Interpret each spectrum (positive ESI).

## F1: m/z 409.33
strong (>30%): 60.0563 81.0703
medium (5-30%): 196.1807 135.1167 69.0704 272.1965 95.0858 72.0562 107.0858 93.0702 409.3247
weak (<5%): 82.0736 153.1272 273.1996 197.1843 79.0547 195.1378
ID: By mass alone: 95.0858 C7H11+, 81.0703 C6H9+, 69.0704 C5H9+. tR 4.2 min.

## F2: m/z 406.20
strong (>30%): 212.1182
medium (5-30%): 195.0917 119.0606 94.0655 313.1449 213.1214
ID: By mass alone: 119.0606 C7H7N2+, 94.0655 C6H8N+. tR 4.2 min.

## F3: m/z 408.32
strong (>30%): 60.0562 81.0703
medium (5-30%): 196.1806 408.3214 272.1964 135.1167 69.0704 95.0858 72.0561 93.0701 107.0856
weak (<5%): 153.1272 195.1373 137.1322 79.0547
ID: By mass alone: 95.0858 C7H11+, 81.0703 C6H9+, 69.0704 C5H9+. tR 4.2 min.

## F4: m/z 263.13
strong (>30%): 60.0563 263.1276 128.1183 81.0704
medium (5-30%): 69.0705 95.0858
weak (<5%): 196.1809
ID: By mass alone: 128.1183 C6H14N3+, 81.0704 C6H9+, 69.0705 C5H9+. tR 4.2 min.

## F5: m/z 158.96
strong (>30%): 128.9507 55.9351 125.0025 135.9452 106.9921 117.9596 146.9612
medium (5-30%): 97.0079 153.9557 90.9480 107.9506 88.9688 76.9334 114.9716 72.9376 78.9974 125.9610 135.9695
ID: Likely inorganic or metal-containing ion. tR 4.2 min.

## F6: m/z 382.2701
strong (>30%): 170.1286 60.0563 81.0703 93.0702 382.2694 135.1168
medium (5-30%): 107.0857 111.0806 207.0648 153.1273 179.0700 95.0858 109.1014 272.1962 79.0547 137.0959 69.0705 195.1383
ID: By mass alone: 170.1286 C8H16N3O+, 93.0702 C7H9+, 81.0703 C6H9+. tR 4.2 min.

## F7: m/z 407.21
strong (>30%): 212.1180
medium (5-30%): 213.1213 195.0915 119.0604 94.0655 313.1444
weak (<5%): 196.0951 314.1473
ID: By mass alone: 119.0604 C7H7N2+, 94.0655 C6H8N+. tR 4.1 min.

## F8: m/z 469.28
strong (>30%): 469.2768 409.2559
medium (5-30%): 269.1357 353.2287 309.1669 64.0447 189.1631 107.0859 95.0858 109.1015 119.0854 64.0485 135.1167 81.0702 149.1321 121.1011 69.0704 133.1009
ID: By mass alone: 109.1015 C8H13+, 107.0859 C8H11+, 95.0858 C7H11+. tR 4.2 min.

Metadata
Species: Euphorbiaceae
MS platform: Q-Exactive Plus
Study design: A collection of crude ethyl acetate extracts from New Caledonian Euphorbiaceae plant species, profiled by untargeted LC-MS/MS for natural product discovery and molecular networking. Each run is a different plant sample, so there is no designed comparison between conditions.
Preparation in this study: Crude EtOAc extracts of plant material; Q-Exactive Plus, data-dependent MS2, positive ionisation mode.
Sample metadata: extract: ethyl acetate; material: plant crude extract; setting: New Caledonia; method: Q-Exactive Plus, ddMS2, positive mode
Study: New Caledonian Euphorbiaceae part1
